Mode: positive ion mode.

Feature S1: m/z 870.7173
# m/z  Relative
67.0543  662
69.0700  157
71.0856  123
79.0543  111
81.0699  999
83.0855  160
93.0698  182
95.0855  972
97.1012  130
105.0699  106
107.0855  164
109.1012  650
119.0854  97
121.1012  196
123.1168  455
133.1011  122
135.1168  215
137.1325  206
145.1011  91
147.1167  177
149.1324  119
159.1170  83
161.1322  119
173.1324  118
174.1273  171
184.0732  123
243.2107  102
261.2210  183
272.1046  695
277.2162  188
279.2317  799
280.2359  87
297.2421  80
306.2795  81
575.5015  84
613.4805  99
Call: Small ions: 123.1168 C9H15+, 109.1012 C8H13+, 95.0855 C7H11+, 81.0699 C6H9+, 67.0543 C5H7+. Retention time: 12.0 min.

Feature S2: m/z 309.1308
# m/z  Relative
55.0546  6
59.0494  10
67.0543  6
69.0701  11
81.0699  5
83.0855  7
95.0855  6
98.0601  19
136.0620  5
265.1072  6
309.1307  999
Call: Best ion formula, uncertain: C14H22NaO6+. Retention time: 12.0 min.

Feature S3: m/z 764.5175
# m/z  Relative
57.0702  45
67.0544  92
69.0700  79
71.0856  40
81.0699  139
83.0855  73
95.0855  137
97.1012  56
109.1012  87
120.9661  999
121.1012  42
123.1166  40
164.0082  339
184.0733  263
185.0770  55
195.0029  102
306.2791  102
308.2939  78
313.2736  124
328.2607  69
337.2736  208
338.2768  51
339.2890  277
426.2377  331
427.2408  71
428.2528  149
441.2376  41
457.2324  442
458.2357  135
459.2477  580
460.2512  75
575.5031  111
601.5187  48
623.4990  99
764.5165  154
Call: Best ion formula, uncertain: C41H76NNaO8P+. Retention time: 12.0 min.

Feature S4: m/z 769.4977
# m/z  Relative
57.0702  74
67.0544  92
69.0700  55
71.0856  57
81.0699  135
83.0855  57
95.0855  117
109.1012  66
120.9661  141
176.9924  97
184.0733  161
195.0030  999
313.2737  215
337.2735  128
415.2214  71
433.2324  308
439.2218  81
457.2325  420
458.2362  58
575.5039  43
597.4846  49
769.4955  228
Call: Likely formula C40H75O10P ([M+Na]+, ion C40H75NaO10P+). A better scan would help confirm this. Retention time: 12.1 min.

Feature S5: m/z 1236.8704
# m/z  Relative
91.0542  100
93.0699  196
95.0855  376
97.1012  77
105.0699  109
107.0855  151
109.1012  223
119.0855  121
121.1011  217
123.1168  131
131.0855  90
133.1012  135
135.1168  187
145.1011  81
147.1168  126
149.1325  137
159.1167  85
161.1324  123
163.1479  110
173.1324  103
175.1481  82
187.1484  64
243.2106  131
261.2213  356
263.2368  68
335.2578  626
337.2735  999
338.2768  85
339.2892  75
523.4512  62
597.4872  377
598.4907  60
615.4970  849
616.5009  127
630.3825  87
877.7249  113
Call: Small ions: 135.1168 C10H15+, 121.1011 C9H13+, 109.1012 C8H13+, 95.0855 C7H11+, 93.0699 C7H9+. Retention time: 12.1 min.

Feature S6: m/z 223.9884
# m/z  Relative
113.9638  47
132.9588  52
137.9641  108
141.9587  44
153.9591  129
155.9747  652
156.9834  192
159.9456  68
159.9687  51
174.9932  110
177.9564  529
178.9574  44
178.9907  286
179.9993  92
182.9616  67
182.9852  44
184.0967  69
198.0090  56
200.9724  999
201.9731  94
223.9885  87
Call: Likely inorganic or metal-containing ion. Retention time: 12.1 min.

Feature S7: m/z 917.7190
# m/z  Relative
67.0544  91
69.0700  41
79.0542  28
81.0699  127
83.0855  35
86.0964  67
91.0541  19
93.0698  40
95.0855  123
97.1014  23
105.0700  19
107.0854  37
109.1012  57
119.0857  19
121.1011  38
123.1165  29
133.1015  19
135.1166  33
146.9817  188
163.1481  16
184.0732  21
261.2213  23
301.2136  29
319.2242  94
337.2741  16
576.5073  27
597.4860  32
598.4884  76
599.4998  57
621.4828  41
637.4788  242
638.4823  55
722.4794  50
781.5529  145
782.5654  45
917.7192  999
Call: Small ions: 109.1012 C8H13+, 95.0855 C7H11+, 86.0964 C5H12N+, 81.0699 C6H9+, 67.0544 C5H7+. Retention time: 12.1 min.

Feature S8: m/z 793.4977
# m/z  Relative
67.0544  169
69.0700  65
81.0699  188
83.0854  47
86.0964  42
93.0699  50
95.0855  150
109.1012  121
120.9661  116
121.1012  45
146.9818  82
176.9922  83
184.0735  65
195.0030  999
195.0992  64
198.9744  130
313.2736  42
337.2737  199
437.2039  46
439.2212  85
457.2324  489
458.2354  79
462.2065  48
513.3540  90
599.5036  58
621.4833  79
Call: Small ions: 109.1012 C8H13+, 95.0855 C7H11+, 81.0699 C6H9+, 69.0700 C5H9+, 67.0544 C5H7+. Retention time: 12.1 min.

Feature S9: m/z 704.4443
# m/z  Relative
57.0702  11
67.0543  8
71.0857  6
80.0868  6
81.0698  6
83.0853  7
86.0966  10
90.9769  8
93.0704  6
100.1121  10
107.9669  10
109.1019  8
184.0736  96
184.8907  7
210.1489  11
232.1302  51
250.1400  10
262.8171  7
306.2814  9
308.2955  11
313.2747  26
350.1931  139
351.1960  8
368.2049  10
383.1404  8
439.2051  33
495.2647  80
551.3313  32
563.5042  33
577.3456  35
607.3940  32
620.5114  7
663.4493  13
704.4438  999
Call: Small ions: 100.1121 C6H14N+, 86.0966 C5H12N+, 67.0543 C5H7+, 57.0702 C4H9+. Retention time: 12.1 min.

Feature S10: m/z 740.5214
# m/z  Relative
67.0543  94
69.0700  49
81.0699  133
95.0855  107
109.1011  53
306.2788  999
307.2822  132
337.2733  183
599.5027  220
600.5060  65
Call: Likely formula C41H74NO8P ([M+H]+, ion C41H75NO8P+). Retention time: 12.1 min.
Chance of each structure for C41H74NO8P [M+H]+: LNAPE 18:2/N-18:2, CCCCCC=CCC=CCCCCCCCC(=O)NCCOP(=O)(O)OCC(O)COC(=O)CCCCCCCC=CCC=CCCCCC (0.30); other (0.70)

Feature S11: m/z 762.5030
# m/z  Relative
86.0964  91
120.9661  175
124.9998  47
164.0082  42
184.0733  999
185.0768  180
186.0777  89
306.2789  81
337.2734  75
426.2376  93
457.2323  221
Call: Best ion formula, uncertain: C41H74NNaO8P+. A better scan would help confirm this. Retention time: 12.1 min.

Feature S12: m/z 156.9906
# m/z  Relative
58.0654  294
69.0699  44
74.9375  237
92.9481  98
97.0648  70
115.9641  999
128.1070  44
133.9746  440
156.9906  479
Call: Likely inorganic or metal-containing ion. Retention time: 12.1 min.

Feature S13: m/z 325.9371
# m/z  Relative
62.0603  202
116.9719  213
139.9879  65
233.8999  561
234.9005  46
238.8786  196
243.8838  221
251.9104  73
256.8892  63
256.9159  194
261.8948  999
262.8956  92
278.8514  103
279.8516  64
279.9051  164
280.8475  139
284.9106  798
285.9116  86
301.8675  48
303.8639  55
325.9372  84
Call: Likely inorganic or metal-containing ion. Retention time: 12.1 min.

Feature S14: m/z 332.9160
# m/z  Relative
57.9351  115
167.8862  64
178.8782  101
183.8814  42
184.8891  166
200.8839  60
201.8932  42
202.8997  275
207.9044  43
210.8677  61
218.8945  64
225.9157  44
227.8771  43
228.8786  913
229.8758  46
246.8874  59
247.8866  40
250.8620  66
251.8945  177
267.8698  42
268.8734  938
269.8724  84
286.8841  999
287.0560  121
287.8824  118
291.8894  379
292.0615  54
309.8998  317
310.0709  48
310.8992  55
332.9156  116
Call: Likely inorganic or metal-containing ion. Retention time: 12.1 min.

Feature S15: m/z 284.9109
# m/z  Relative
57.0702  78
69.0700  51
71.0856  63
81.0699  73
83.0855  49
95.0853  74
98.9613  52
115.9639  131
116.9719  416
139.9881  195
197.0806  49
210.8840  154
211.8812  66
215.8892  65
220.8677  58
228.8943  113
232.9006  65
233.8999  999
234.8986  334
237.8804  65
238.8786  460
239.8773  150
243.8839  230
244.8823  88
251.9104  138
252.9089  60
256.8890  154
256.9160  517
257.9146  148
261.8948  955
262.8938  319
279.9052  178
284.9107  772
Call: Likely inorganic or metal-containing ion. Retention time: 12.2 min.

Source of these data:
Organism or sample type: Alternaria
Acquired on: Q Exactive
Preparation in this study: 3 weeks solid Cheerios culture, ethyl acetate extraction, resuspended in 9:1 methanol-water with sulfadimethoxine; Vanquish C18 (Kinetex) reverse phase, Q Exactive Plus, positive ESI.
This injection: time: 3 weeks; extract: ethyl acetate; material: fungal culture extract; method: C18 reverse phase, positive ESI, Q Exactive
Title: Chemical and Genetic Fungal Diversity
